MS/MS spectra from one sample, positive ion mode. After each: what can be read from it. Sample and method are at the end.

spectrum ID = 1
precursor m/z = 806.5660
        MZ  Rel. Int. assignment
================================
   146.984        999
   164.996         68
   184.076        215 C12H10NO+
   208.000         51 C3H8NNaO6P+
   216.923         53
   226.951         84
   601.518        208 C37H70NaO4+
   602.514         76 C36H69NNaO4+
   603.536         59
   623.501        382
   624.501        177
   747.496        239 C41H73NaO8P+
   748.493        100 C40H72NNaO8P+
   806.570        175 precursor
Interpretation: Ion formula probably C44H82NNaO8P+. Confidence 0.74. RT 12.3 min.

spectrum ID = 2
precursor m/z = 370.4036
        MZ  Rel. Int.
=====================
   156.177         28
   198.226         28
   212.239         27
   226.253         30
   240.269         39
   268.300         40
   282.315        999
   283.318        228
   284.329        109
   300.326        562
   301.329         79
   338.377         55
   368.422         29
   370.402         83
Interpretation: Ion formula probably C24H52NO+. A better scan would help confirm this. RT 11.3 min.

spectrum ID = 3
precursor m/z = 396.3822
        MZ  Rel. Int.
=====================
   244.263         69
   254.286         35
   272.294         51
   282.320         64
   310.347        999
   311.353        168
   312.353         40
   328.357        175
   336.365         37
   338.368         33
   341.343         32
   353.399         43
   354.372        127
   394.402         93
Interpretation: Ion formula probably C25H50NO2+. A better scan would help confirm this. RT 9.6 min.

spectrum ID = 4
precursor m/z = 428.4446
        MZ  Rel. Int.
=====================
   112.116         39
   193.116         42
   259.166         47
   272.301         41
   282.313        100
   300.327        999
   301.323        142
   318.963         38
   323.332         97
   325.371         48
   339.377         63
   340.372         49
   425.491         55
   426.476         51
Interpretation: Formula candidates: C27H58NO2+ (score 0.12, explains 27%). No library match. RT 10.1 min.

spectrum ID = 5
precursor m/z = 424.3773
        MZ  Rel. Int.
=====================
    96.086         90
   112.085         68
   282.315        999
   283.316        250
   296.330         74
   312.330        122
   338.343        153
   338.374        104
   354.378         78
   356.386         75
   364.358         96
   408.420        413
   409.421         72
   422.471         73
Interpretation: Ion formula probably C26H50NO3+. RT 9.3 min.

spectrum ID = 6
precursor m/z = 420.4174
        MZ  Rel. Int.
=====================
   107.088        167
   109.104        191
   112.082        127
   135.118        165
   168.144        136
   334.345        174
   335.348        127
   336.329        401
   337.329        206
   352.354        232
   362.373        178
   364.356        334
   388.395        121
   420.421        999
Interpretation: Losses from the precursor: CH4O to 388.395. Fragments with one fitting formula: 135.118 C10H15+. Formula: undetermined. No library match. RT 9.2 min.

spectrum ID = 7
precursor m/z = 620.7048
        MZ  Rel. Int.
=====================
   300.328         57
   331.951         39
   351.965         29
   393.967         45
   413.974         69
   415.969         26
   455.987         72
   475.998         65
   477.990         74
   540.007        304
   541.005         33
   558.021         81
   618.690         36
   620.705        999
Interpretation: Reads as inorganic or metal-containing ion. Confidence 0.80. RT 9.8 min.

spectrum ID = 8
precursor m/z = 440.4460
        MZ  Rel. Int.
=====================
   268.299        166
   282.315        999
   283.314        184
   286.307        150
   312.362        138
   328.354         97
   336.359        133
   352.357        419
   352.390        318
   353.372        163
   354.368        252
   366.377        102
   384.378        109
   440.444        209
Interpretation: Ion formula probably C28H58NO2+. A better scan would help confirm this. RT 10.1 min.

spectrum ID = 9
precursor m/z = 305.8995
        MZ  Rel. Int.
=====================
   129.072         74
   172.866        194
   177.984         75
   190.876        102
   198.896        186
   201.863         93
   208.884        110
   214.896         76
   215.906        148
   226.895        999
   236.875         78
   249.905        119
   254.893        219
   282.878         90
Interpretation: Reads as inorganic or metal-containing ion. Confidence 0.65. RT 12.5 min.

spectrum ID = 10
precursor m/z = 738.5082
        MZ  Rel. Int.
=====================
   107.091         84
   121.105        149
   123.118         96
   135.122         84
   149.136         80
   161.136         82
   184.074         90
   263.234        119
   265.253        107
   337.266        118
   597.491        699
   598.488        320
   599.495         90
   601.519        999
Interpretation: Ion formula probably C41H73NO8P+. A better scan would help confirm this. RT 8.8 min.

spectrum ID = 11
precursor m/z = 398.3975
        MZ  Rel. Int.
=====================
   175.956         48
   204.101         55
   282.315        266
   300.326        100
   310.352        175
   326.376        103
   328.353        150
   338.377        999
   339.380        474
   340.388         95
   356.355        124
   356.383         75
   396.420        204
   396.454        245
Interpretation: Ion formula probably C25H52NO2+. A better scan would help confirm this. RT 10.0 min.

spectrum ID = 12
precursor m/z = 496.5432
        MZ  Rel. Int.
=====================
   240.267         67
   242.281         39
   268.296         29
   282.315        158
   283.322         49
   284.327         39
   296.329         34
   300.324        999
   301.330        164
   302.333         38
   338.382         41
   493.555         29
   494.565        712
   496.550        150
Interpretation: Ion formula probably C33H70NO+. This spectrum alone may not be enough to confirm it. RT 10.4 min.

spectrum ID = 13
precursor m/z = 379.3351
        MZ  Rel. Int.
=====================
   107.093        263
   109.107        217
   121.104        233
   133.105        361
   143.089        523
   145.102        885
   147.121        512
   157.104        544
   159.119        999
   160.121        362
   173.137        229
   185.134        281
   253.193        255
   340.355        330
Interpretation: Ion formula probably C28H43+. This spectrum alone may not be enough to confirm it. Much of the strong signal is not assigned to this ion. RT 8.9 min.

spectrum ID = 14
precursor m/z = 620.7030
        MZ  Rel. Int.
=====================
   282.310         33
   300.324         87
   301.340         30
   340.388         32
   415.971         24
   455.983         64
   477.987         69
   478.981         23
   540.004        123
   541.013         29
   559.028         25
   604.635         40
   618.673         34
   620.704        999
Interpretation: Reads as inorganic or metal-containing ion. A better scan would help confirm this. Confidence 0.61. RT 10.9 min.

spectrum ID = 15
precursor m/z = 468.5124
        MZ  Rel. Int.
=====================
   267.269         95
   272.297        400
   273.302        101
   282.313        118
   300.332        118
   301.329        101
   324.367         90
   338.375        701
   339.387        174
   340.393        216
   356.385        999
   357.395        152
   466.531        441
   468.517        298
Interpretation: Ion formula C31H66NO+; adduct and structure open. A better scan would help confirm this. RT 10.3 min.

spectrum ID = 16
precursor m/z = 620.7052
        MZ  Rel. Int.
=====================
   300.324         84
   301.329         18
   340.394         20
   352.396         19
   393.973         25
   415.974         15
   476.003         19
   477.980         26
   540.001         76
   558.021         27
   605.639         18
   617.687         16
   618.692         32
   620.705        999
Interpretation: Reads as inorganic or metal-containing ion. A better scan would help confirm this. Confidence 0.78. RT 12.1 min.

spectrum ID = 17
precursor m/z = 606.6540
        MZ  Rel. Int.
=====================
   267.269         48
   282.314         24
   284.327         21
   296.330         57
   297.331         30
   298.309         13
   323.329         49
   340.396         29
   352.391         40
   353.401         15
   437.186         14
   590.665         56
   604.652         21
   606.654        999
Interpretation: Formula: undetermined. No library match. RT 12.1 min.

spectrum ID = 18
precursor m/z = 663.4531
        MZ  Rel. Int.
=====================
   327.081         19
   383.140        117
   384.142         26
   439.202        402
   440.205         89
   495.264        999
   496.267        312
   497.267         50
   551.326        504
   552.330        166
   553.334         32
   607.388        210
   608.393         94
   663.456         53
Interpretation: Ion formula probably C42H64O4P+. Another ion of the same compound would help confirm this. RT 10.2 min.

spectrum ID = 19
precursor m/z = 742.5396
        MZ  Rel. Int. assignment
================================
    97.107         48
   109.103         42
   121.106         82
   149.135         49
   184.075        999 C5H15NO4P+
   185.078         51
   247.244         62  C18H31+
   263.235         96
   265.254        127 C18H33O+
   308.290         43
   339.292         58 C21H39O3+
   601.518        981
   602.524        438
   603.524        113
Interpretation: Ion formula C41H77NO8P+; adduct and structure open. Likely class: Glycerophospholipids. A better scan would help confirm this. Confidence 0.95. RT 8.9 min.

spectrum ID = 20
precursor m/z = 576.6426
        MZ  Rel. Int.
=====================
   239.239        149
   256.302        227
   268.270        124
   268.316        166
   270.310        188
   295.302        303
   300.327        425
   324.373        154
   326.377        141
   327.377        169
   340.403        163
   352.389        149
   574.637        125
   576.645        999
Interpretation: Ion formula probably C40H82N+. Much of the strong signal is not assigned to this ion. RT 11.6 min.

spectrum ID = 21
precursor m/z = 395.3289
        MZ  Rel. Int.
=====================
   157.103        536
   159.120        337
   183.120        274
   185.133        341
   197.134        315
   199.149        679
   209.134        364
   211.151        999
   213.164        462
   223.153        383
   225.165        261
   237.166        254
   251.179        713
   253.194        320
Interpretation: Ion formula C28H43O+; adduct and structure open. A better scan would help confirm this. RT 8.1 min.

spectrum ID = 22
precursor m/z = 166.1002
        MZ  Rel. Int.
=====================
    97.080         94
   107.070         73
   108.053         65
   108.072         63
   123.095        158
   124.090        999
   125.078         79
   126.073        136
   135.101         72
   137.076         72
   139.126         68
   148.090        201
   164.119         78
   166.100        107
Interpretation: Losses from the precursor: H2O to 148.090, C2H2O to 124.090, HNCO to 123.095. Formula: undetermined. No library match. RT 12.2 min.

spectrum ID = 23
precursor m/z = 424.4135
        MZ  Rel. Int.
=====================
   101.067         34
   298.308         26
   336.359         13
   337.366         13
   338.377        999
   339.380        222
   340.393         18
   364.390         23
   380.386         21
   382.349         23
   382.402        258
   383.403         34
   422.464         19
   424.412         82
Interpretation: Ion formula probably C27H54NO2+. A better scan would help confirm this. RT 10.3 min.

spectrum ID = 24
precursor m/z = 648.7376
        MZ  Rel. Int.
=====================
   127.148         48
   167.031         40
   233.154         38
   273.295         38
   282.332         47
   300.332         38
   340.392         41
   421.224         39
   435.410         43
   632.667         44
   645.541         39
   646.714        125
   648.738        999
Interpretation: Ion formula probably C45H94N+. A better scan would help confirm this. RT 11.6 min.

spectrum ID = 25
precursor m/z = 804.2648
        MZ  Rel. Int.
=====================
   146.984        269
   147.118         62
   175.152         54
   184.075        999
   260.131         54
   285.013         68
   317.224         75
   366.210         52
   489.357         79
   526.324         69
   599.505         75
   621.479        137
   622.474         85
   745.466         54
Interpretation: Reads as siloxane background ion. A better scan would help confirm this. Confidence 0.93. RT 9.0 min.

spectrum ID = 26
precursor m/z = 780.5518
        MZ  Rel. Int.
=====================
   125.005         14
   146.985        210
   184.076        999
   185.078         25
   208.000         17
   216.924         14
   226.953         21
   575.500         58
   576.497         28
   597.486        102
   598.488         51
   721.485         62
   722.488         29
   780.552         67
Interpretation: Ion formula probably C42H80NNaO8P+. RT 12.3 min.

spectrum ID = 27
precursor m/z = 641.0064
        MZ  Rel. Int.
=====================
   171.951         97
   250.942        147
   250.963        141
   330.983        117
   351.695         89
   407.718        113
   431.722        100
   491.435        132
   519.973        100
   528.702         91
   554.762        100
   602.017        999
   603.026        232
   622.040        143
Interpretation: Reads as inorganic or metal-containing ion. Confidence 0.65. RT 12.7 min.

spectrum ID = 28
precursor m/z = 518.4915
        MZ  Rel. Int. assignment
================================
   105.079         45
   108.085         51
   135.078         28
   149.129         27
   166.166         28
   178.158        106
   206.191        999 C14H24N+
   207.196        233
   208.207         36
   224.197         41
   234.222         38
   270.312         85
   271.314         35
   338.382         50
Interpretation: Likely formula C34H65NO3 ([M+H-H2O]+, ion C34H64NO2+). Likely class: Fatty Acyls. A better scan would help confirm this. Confidence 0.88. RT 9.6 min.

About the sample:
Organism: Trachymyrmex septentrionalis
MS platform: impact
Study design: Extracts of Trachymyrmex septentrionalis fungus garden and ants (adults, and treated groups) colonized or treated with three Trichoderma strains, compared with PBS control. The design aims to profile metabolites produced by Trichoderma in fungus gardens.
This injection: extract: dichloromethane-methanol 2:1; treatment: Trichoderma sp. JKS1879; material: ant
Study: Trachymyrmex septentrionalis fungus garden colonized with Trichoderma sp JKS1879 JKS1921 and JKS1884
